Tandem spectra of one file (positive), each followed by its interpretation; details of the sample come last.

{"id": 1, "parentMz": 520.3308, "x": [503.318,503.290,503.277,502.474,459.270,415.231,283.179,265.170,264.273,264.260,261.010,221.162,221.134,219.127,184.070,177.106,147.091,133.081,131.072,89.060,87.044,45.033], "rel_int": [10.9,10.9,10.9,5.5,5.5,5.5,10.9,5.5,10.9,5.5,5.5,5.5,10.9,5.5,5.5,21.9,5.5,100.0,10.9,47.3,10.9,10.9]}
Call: Ion formula C22H50NO12+; adduct and structure open. A better scan would help confirm this. Some main peaks are unassigned, so the spectrum may be mixed. It comes off at 40 s.

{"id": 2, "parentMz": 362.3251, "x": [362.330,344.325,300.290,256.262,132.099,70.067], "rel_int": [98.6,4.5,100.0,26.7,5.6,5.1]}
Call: Formula candidates: C20H44NO4+ 0.56. If C20H44NO4+: fragments: 300.290 C18H38NO2+, 256.262 C16H34NO+. It comes off at 38 s.

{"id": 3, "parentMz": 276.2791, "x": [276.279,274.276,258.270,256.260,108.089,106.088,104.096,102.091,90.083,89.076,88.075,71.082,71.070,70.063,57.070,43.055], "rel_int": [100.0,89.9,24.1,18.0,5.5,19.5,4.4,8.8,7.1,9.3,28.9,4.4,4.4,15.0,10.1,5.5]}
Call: Small ions: 57.070 C4H9+, 43.055 C3H7+. It comes off at 39 s.

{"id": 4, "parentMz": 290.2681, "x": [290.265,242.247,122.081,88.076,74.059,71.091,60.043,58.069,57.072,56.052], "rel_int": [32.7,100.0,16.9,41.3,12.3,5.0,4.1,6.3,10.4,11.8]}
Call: Tentatively N,N-bis(2-hydroxyethyl)dodecan-1-amine oxide, CCCCCCCCCCCC[N+]([O-])(CCO)CCO or a related isomer (C16H35NO3, [M+H]+). A better scan would help confirm this. It comes off at 36 s.
Fragment ions: 290.265: C16H36NO3+ (precursor); 242.247: C15H32NO+; 122.081: C4H12NO3+; 88.076: C4H10NO+; 74.059: C3H8NO+
Candidates for C16H35NO3 [M+H]+, with the chance of each: N,N-bis(2-hydroxyethyl)dodecan-1-amine oxide, CCCCCCCCCCCC[N+]([O-])(CCO)CCO, p=57%; not listed, p=43%

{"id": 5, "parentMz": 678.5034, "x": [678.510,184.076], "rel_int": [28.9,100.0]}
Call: Likely formula C36H72NO8P ([M+H]+, ion C36H73NO8P+). Likely class: Glycerophospholipids. It comes off at 36 s.
Fragment ions: 678.510: C36H73NO8P+ (precursor); 184.076: C12H10NO+

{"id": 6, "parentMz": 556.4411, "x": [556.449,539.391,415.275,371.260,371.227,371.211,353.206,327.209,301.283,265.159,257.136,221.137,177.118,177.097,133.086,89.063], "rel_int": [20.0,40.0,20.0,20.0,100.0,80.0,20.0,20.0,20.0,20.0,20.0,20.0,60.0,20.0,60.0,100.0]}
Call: Ion formula probably C28H62NO9+. It comes off at 42 s.

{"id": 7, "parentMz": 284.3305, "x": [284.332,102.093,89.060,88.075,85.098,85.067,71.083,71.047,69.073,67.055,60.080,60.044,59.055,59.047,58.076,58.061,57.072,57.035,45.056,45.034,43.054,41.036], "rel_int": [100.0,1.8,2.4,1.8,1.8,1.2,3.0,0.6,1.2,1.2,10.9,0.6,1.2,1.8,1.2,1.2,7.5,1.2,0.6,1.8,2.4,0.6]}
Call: Ion formula probably C19H42N+. It comes off at 39 s.

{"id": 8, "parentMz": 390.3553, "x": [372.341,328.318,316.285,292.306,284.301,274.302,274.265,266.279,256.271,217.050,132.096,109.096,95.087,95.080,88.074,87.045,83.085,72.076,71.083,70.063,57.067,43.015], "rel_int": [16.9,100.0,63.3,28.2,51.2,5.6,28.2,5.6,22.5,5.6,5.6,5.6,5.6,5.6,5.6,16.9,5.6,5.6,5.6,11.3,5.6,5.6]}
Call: Small ions: 95.087 C7H11+, 87.045 C4H7O2+, 83.085 C6H11+. It comes off at 38 s.

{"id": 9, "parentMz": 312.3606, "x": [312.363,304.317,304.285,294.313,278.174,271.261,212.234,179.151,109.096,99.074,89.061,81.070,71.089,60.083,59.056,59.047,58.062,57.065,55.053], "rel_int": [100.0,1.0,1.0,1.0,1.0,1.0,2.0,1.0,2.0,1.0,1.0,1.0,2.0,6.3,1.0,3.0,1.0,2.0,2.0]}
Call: Ion formula probably C21H46N+. It comes off at 38 s.

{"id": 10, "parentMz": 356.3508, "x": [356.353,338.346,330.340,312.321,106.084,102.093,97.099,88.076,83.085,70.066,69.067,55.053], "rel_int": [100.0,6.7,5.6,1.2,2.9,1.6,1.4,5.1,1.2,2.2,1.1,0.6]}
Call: Ion formula probably C22H46NO2+. Another ion of the same compound would help confirm this. It comes off at 36 s.

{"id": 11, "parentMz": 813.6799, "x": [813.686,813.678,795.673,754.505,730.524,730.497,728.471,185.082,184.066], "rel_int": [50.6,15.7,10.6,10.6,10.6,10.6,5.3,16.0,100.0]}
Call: Ion formula C47H94N2O6P+; adduct and structure open. A better scan would help confirm this. It comes off at 40 s.

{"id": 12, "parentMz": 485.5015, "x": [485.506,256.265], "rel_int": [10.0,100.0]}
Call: Formula candidates: C30H65N2O2+ 0.49. It comes off at 37 s.

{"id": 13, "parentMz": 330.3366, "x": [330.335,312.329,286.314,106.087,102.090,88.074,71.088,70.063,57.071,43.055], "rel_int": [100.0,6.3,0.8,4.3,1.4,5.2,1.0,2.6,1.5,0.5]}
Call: Ion formula probably C20H44NO2+. This spectrum alone may not be enough to confirm it. It comes off at 37 s.

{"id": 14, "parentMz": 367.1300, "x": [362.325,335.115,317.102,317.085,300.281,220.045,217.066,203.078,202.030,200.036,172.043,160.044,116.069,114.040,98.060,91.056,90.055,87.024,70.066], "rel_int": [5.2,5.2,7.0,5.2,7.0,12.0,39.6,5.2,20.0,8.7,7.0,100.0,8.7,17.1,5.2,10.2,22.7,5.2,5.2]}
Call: Tentatively COC(=O)C(NC(=O)Cc1ccccc1)C1NC(C(=O)O)C(C)(C)S1 or a related isomer (C17H22N2O5S, [M+H]+). It comes off at 38 s.
Fragment ions: 172.043: C7H10NO2S+; 160.044: C6H10NO2S+; 116.069: C5H10NO2+; 98.060: C5H8NO+; 90.055: C3H8NO2+; 70.066: C4H8N+
Candidates for C17H22N2O5S [M+H]+, with the chance of each: COC(=O)C(NC(=O)Cc1ccccc1)C1NC(C(=O)O)C(C)(C)S1, p=29%; not listed, p=71%

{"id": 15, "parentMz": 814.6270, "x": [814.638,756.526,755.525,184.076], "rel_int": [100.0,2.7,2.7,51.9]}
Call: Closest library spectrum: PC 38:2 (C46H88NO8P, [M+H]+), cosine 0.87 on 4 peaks; too weak to name it. It comes off at 36 s.

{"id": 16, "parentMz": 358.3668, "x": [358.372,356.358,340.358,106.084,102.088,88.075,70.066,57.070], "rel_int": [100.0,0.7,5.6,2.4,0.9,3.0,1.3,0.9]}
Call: Neutral losses: H2O to 340.358. Small ions: 88.075 C4H10NO+, 70.066 C4H8N+, 57.070 C4H9+. It comes off at 36 s.

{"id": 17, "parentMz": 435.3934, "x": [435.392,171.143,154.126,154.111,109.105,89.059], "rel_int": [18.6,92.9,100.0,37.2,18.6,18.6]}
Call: Ion formula C27H51N2O2+; adduct and structure open. A better scan would help confirm this. Some main peaks are unassigned, so the spectrum may be mixed. It comes off at 42 s.

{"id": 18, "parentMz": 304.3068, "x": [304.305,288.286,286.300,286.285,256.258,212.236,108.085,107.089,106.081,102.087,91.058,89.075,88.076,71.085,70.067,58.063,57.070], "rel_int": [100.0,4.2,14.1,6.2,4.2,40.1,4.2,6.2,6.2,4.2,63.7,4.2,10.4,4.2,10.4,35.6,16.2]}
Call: Small ions: 88.076 C4H10NO+, 71.085 C5H11+, 57.070 C4H9+. It comes off at 38 s.

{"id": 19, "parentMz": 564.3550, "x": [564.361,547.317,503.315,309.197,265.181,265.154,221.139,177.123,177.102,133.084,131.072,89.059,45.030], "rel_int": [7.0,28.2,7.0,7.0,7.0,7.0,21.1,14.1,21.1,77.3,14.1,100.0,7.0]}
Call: Likely dodecaethylene glycol, OCCOCCOCCOCCOCCOCCOCCOCCOCCOCCOCCOCCO or a close isomer (C24H50O13, [M+NH4]+). It comes off at 40 s.

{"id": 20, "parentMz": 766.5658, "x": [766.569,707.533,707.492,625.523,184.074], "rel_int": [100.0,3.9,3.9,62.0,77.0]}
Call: Ion formula C44H81NO7P+; adduct and structure open. Likely class: Glycerophospholipids. A better scan would help confirm this. It comes off at 37 s.
Fragment ions: 766.569: C44H81NO7P+ (precursor); 707.533: C42H76O6P+; 625.523: C41H69O4+

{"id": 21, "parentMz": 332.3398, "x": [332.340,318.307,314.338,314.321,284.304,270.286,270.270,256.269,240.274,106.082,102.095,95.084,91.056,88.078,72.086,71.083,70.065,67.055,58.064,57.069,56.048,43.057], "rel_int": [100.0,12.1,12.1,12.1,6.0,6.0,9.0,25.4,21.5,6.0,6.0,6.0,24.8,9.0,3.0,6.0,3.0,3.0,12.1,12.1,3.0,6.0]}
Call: Small ions: 70.065 C4H8N+, 67.055 C5H7+, 58.064 C3H8N+, 57.069 C4H9+. It comes off at 38 s.

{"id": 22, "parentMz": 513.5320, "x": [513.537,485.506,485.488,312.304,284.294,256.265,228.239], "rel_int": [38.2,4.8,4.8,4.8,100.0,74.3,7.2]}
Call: Formula candidates: C32H69N2O2+ 0.18. It comes off at 37 s.

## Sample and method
Source: Homo sapiens
Instrument: ABI Sciex 6600 TripleTOF
Genotype: wild type
Material: Cultured cells
Strain: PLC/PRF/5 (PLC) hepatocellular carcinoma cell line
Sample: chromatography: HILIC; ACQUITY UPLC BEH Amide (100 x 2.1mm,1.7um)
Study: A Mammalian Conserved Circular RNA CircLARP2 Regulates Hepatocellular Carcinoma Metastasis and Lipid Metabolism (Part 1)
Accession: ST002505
